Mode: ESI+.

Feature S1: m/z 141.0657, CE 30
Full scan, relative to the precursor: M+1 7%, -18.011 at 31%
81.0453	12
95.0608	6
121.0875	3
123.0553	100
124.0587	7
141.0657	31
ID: Tentatively imidazole propionate, O=C(O)CCc1c[nH]cn1 (C6H8N2O2, [M+H]+). Likely class: Azoles. Eluted at 241 s.
Chance of each structure for C6H8N2O2 [M+H]+: imidazole propionate, O=C(O)CCc1c[nH]cn1 (52%); 2-(1,2-dihydropyrazin-2-yl)acetic acid, O=C(O)CC1C=NC=CN1 (5%); other (43%)
Fragment ions: m/z 81.0453 C4H5N2+ loss of C2H4O2; m/z 95.0608 C5H7N2+ loss of CH2O2; m/z 123.0553 C6H7N2O+ loss of H2O; m/z 141.0657 precursor

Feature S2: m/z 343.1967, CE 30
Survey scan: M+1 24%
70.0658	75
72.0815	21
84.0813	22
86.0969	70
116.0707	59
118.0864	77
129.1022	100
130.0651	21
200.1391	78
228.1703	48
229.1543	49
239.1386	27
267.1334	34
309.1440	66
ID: C15H27N4O5+; most likely C15H26N4O5 as [M+H]+. No structure assigned. A better scan would help confirm this. Eluted at 243 s.
Fragment ions: m/z 70.0658 C4H8N+; m/z 72.0815 C4H10N+; m/z 84.0813 C5H10N+; m/z 86.0969 C5H12N+; m/z 116.0707 C5H10NO2+; m/z 118.0864 C5H12NO2+; m/z 129.1022 C6H13N2O+; m/z 130.0651 C9H8N+; m/z 200.1391 C9H18N3O2+; m/z 228.1703 C11H22N3O2+; m/z 229.1543 C11H21N2O3+; m/z 239.1386 C12H19N2O3+; m/z 267.1334 C13H19N2O4+ loss of C2H8N2O

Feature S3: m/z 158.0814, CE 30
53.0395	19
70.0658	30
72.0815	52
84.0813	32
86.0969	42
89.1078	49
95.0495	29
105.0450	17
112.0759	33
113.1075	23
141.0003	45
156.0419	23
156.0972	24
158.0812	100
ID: C7H12NO3+; most likely C7H11NO3 as [M+H]+. No structure assigned. The spectrum may be mixed. Eluted at 244 s.

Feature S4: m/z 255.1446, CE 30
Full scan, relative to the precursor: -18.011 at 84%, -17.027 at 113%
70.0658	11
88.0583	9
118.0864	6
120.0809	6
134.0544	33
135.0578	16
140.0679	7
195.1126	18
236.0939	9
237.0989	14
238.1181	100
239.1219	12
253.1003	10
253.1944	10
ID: Ion formula probably C11H19N4O3+. Eluted at 244 s.
Chance of each structure for C11H18N4O3 [M+H]+: NC(=O)NCCCC1NC(=O)C2CCCN2C1=O (in silico) (10%); other (90%)
Fragment ions: m/z 70.0658 C4H8N+; m/z 118.0864 C5H12NO2+; m/z 120.0809 C8H10N+; m/z 195.1126 C10H15N2O2+ loss of CH4N2O; m/z 238.1181 C11H16N3O3+ loss of NH3

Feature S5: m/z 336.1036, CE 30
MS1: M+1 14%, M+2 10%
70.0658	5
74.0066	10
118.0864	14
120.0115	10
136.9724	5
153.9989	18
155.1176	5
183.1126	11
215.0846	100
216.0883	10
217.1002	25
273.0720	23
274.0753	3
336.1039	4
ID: Small ions: 118.0864 C5H12NO2+. Tentative formulas, best first: C12H22N3O4S2+ (92% of fragment height). Eluted at 245 s.

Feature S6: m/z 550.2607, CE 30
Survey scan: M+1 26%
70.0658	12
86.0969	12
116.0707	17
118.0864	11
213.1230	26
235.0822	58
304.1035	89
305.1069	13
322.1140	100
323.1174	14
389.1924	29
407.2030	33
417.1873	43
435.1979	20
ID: Small ions: 118.0864 C5H12NO2+, 116.0707 C5H10NO2+, 86.0969 C5H12N+, 70.0658 C4H8N+. Eluted at 245 s.

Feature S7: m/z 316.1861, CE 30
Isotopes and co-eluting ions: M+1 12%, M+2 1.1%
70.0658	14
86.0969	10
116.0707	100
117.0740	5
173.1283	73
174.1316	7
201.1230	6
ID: C14H26N3O5+; most likely C14H25N3O5 as [M+H]+. No structure assigned. Eluted at 247 s.
Chance of each structure for C14H25N3O5 [M+H]+: Ser-Ile-Pro, CCC(C)C(NC(=O)C(N)CO)C(=O)N1CCCC1C(=O)O (22%); Ser-Leu-Pro, CC(C)CC(NC(=O)C(N)CO)C(=O)N1CCCC1C(=O)O (17%); other (61%)
Fragment ions: m/z 70.0658 C4H8N+; m/z 86.0969 C5H12N+; m/z 116.0707 C5H10NO2+; m/z 173.1283 C8H17N2O2+; m/z 201.1230 C9H17N2O3+

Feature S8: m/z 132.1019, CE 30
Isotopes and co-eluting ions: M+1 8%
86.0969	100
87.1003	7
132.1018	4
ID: C6H14NO2+; most likely C6H13NO2 as [M+H]+. No structure assigned. Likely class: Carboxylic acids and derivatives. Eluted at 253 s.
Chance of each structure for C6H13NO2 [M+H]+: Leucine, CC(C)CC(N)C(=O)O (18%); Norleucine, CCCCC(N)C(=O)O (9%); other (73%)
Fragment ions: m/z 86.0969 C5H12N+ loss of CH2O2; m/z 132.1018 precursor

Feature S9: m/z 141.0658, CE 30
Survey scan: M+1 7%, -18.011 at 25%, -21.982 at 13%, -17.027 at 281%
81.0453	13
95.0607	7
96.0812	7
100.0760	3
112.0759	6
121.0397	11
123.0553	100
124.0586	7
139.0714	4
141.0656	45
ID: Tentatively imidazole propionate, O=C(O)CCc1c[nH]cn1 (C6H8N2O2, [M+H]+). Likely class: Azoles. Eluted at 253 s.
Chance of each structure for C6H8N2O2 [M+H]+: imidazole propionate, O=C(O)CCc1c[nH]cn1 (51%); 2-(1,2-dihydropyrazin-2-yl)acetic acid, O=C(O)CC1C=NC=CN1 (5%); other (44%)
Fragment ions: m/z 81.0453 C4H5N2+ loss of C2H4O2; m/z 95.0607 C5H7N2+ loss of CH2O2; m/z 123.0553 C6H7N2O+ loss of H2O; m/z 141.0656 precursor

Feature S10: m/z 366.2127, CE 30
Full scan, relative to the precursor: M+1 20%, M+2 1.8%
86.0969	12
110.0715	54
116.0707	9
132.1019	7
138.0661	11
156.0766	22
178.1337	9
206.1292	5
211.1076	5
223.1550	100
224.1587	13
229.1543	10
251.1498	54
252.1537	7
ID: Tentatively CCC(C)C(NC(=O)C(N)Cc1cnc[nH]1)C(=O)N1CCCC1C(=O)O or a related isomer (C17H27N5O4, [M+H]+). Likely class: Carboxylic acids and derivatives. Eluted at 257 s.
Fragment ions: m/z 86.0969 C5H12N+; m/z 110.0715 C5H8N3+; m/z 116.0707 C5H10NO2+; m/z 132.1019 C6H14NO2+; m/z 138.0661 C6H8N3O+; m/z 156.0766 C6H10N3O2+; m/z 178.1337 C10H16N3+; m/z 206.1292 C11H16N3O+; m/z 211.1076 C10H15N2O3+; m/z 223.1550 C11H19N4O+; m/z 229.1543 C11H21N2O3+; m/z 251.1498 C12H19N4O2+

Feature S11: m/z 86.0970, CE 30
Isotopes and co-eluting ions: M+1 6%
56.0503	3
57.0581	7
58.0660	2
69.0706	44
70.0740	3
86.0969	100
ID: C5H12N+; most likely C5H11N as [M+H]+. No structure assigned. Eluted at 258 s.
Fragment ions: m/z 56.0503 C3H6N+ loss of C2H6; m/z 69.0706 C5H9+ loss of NH3; m/z 86.0969 precursor

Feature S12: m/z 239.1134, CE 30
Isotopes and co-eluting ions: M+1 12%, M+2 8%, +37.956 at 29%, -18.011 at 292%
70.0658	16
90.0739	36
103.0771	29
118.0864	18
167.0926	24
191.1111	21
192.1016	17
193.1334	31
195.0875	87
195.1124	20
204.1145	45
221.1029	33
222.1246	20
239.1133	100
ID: Composition C10H15N4O3+; not identified further. A better scan would help confirm this. Eluted at 259 s.

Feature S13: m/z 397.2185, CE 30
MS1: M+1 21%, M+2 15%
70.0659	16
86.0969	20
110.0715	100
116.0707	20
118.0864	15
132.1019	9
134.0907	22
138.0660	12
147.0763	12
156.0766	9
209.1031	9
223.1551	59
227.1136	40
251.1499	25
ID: Small ions: 156.0766 C6H10N3O2+, 147.0763 C5H11N2O3+, 138.0660 C6H8N3O+, 118.0864 C5H12NO2+, 116.0707 C5H10NO2+, 86.0969 C5H12N+, 70.0659 C4H8N+. Tentative formulas, best first: C17H29N6O5+ (100% of fragment height). Eluted at 259 s.

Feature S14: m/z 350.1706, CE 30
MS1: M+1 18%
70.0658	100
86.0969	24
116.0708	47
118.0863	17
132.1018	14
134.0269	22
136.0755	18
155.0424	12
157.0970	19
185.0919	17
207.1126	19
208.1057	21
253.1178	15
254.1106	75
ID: Ion formula probably C17H24N3O5+. Eluted at 259 s.
Chance of each structure for C17H23N3O5 [M+H]+: Pro-Ser-Phe, O=C(O)C(Cc1ccccc1)NC(=O)C(CO)NC(=O)C1CCCN1 (15%); Pro-Tyr-Ala, CC(NC(=O)C(Cc1ccc(O)cc1)NC(=O)C1CCCN1)C(=O)O (10%); Ser-Phe-Pro, NC(CO)C(=O)NC(Cc1ccccc1)C(=O)N1CCCC1C(=O)O (7%); Ala-Tyr-Pro, CC(N)C(=O)NC(Cc1ccc(O)cc1)C(=O)N1CCCC1C(=O)O (7%); other (61%)
Fragment ions: m/z 70.0658 C4H8N+; m/z 86.0969 C5H12N+; m/z 116.0708 C5H10NO2+; m/z 118.0863 C5H12NO2+; m/z 132.1018 C6H14NO2+; m/z 136.0755 C8H10NO+; m/z 157.0970 C7H13N2O2+; m/z 185.0919 C8H13N2O3+; m/z 207.1126 C11H15N2O2+; m/z 253.1178 C12H17N2O4+ loss of C5H7NO

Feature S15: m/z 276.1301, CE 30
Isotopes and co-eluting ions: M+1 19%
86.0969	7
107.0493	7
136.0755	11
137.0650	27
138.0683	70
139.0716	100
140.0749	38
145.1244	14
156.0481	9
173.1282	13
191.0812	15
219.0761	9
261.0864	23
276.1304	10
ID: Small ions: 107.0493 C7H7O+. Eluted at 260 s.

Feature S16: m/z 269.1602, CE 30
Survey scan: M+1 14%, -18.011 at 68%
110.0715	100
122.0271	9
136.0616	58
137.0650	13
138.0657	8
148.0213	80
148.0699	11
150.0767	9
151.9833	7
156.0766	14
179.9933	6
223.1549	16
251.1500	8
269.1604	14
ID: Tentatively Histidinyl-Isoleucine, CCC(C)C(NC(=O)C(N)Cc1c[nH]cn1)C(=O)O or a related isomer (C12H20N4O3, [M+H]+). Eluted at 261 s.

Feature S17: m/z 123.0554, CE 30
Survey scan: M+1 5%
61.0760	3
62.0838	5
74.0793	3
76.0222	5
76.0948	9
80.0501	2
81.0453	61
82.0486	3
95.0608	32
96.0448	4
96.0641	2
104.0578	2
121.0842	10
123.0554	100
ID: C6H7N2O+; most likely C6H6N2O as [M+H]+. No structure assigned. Eluted at 263 s.
Chance of each structure: 2-Acetylpyrazine, CC(=O)c1cnccn1 as [M+H]+ (30%); imidazole propionate, O=C(O)CCc1c[nH]cn1 as [M+H-H2O]+ (7%); other (63%)
Fragment ions: m/z 81.0453 C4H5N2+ loss of C2H2O; m/z 95.0608 C5H7N2+ loss of CO; m/z 96.0448 C5H6NO+ loss of HCN; m/z 123.0554 precursor

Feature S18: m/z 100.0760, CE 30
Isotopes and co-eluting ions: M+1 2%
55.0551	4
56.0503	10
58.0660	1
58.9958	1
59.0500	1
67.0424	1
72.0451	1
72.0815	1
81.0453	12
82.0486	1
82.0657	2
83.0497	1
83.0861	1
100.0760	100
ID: C5H10NO+; most likely C5H9NO as [M+H]+. No structure assigned. Eluted at 263 s.
Fragment ions: m/z 55.0551 C4H7+ loss of CH3NO; m/z 56.0503 C3H6N+ loss of C2H4O; m/z 58.0660 C3H8N+ loss of C2H2O; m/z 59.0500 C3H7O+ loss of C2H3N; m/z 72.0451 C3H6NO+ loss of C2H4; m/z 72.0815 C4H10N+ loss of CO; m/z 82.0657 C5H8N+ loss of H2O; m/z 100.0760 precursor

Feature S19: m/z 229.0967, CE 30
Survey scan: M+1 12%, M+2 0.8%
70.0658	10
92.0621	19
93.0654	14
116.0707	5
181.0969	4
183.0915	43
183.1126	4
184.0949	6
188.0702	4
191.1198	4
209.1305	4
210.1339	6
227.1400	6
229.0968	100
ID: Ion formula probably C13H13N2O2+. Eluted at 263 s.
Fragment ions: m/z 70.0658 C4H8N+; m/z 92.0621 C7H8+•; m/z 183.0915 C12H11N2+ loss of CH2O2; m/z 188.0702 C11H10NO2+ loss of C2H3N; m/z 229.0968 precursor

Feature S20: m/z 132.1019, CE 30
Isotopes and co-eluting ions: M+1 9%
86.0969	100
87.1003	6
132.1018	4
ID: C6H14NO2+; most likely C6H13NO2 as [M+H]+. No structure assigned. Likely class: Carboxylic acids and derivatives. Eluted at 264 s.
Chance of each structure for C6H13NO2 [M+H]+: Leucine, CC(C)CC(N)C(=O)O (18%); Isoleucine, CCC(C)C(N)C(=O)O (6%); other (76%)
Fragment ions: m/z 86.0969 C5H12N+ loss of CH2O2; m/z 132.1018 precursor

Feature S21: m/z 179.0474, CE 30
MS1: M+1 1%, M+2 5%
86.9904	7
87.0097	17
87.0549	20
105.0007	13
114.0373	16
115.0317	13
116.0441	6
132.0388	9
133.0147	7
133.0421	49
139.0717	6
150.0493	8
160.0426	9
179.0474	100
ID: Precursor loses CH2O2 to 133.0421, CH2O2 + H2O to 115.0317. Small ions: 87.0549 C3H7N2O+. Eluted at 264 s.

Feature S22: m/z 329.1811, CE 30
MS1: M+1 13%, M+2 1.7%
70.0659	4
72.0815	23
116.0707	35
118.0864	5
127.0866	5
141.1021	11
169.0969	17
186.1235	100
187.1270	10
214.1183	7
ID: Tentatively Asn-Val-Pro, CC(C)C(NC(=O)C(N)CC(N)=O)C(=O)N1CCCC1C(=O)O or a related isomer (C14H24N4O5, [M+H]+). Likely class: Carboxylic acids and derivatives. Eluted at 264 s.
Chance of each structure for C14H24N4O5 [M+H]+: Asn-Val-Pro, CC(C)C(NC(=O)C(N)CC(N)=O)C(=O)N1CCCC1C(=O)O (60%); other (40%)
Fragment ions: m/z 70.0659 C4H8N+; m/z 72.0815 C4H10N+; m/z 116.0707 C5H10NO2+; m/z 118.0864 C5H12NO2+; m/z 127.0866 C6H11N2O+; m/z 141.1021 C7H13N2O+; m/z 169.0969 C8H13N2O2+; m/z 186.1235 C8H16N3O2+; m/z 214.1183 C9H16N3O3+

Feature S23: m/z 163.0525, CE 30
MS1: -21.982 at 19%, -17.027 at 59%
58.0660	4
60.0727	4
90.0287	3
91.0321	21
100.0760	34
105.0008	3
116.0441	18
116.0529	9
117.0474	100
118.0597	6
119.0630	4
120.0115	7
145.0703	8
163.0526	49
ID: Ion formula probably C5H11N2O2S+. This ion alone may not settle the call. Eluted at 264 s.
Fragment ions: m/z 91.0321 C2H7N2S+ loss of C3H4O2; m/z 100.0760 C5H10NO+ loss of HNOS; m/z 117.0474 C4H9N2S+ loss of CH2O2; m/z 120.0115 C3H6NO2S+ loss of C2H5N; m/z 163.0526 precursor

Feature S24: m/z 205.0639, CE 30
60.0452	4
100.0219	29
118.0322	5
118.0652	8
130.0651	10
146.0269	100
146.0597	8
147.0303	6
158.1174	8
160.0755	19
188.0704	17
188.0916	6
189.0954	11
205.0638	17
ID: C7H13N2O3S+; most likely C7H12N2O3S as [M+H]+. No structure assigned. Likely class: Carboxylic acids and derivatives. Eluted at 265 s.
Chance of each structure for C7H12N2O3S [M+H]+: 2-(2-amino-2-oxoethyl)-1,3-thiazinane-4-carboxylic acid, NC(=O)CC1NC(C(=O)O)CCS1 (10%); other (90%)
Fragment ions: m/z 60.0452 C2H6NO+; m/z 100.0219 C4H6NS+; m/z 118.0322 C4H8NOS+ loss of C3H5NO2; m/z 146.0269 C5H8NO2S+ loss of C2H5NO; m/z 205.0638 precursor

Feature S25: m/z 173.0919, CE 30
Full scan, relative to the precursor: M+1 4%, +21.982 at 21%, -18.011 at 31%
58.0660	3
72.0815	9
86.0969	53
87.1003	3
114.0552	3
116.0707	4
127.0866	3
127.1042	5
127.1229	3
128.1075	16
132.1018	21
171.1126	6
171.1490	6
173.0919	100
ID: C7H13N2O3+; most likely C7H12N2O3 as [M+H]+. No structure assigned. Eluted at 266 s.
Fragment ions: m/z 58.0660 C3H8N+; m/z 72.0815 C4H10N+; m/z 86.0969 C5H12N+ loss of C2HNO3; m/z 114.0552 C5H8NO2+ loss of C2H5NO; m/z 116.0707 C5H10NO2+ loss of C2H3NO; m/z 127.0866 C6H11N2O+ loss of CH2O2; m/z 173.0919 precursor

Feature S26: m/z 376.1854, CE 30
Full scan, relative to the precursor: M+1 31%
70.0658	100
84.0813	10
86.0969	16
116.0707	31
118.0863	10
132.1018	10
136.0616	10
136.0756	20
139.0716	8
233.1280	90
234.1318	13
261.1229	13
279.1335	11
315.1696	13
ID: Tentatively Pro-Tyr-Pro, O=C(NC(Cc1ccc(O)cc1)C(=O)N1CCCC1C(=O)O)C1CCCN1 or a related isomer (C19H25N3O5, [M+H]+). Eluted at 266 s.
Chance of each structure for C19H25N3O5 [M+H]+: Pro-Tyr-Pro, O=C(NC(Cc1ccc(O)cc1)C(=O)N1CCCC1C(=O)O)C1CCCN1 (41%); other (59%)
Fragment ions: m/z 70.0658 C4H8N+; m/z 84.0813 C5H10N+; m/z 86.0969 C5H12N+; m/z 116.0707 C5H10NO2+; m/z 118.0863 C5H12NO2+; m/z 132.1018 C6H14NO2+; m/z 136.0616 C4H10NO4+; m/z 136.0756 C8H10NO+; m/z 139.0716 C3H11N2O4+; m/z 233.1280 C13H17N2O2+; m/z 261.1229 C14H17N2O3+; m/z 279.1335 C14H19N2O4+ loss of C5H7NO; m/z 315.1696 C18H23N2O3+ loss of CH3NO2

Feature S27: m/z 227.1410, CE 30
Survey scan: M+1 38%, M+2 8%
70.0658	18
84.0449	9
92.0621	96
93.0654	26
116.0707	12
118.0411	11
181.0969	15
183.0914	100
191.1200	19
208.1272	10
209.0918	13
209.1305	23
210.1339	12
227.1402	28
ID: Precursor loses H2O to 209.1305, 2 H2O to 191.1200. Small ions: 116.0707 C5H10NO2+, 84.0449 C4H6NO+, 70.0658 C4H8N+. Eluted at 266 s.

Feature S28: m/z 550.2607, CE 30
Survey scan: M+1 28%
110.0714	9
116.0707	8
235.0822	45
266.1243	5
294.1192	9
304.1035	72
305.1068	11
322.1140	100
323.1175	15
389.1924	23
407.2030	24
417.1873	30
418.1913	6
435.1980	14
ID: Small ions: 116.0707 C5H10NO2+, 110.0714 C5H8N3+. Eluted at 267 s.

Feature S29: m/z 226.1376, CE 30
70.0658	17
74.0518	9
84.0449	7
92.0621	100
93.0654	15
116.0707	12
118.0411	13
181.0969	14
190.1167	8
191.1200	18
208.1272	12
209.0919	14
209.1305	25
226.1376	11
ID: Precursor loses H2O to 208.1272. Small ions: 70.0658 C4H8N+. Eluted at 267 s.

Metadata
Species: Mus musculus gut microbiota
Acquired on: Thermo Q Exactive Orbitrap
Time: 24 h
Method: HILIC positive mode
Dose: 4 g/L
Treatment: 13C-inulin
Material: culture medium of fecal microbiota
Sample metadata: chromatography: HILIC; SeQuant ZIC-HILIC (150 x 2.1mm, 5um)
Title: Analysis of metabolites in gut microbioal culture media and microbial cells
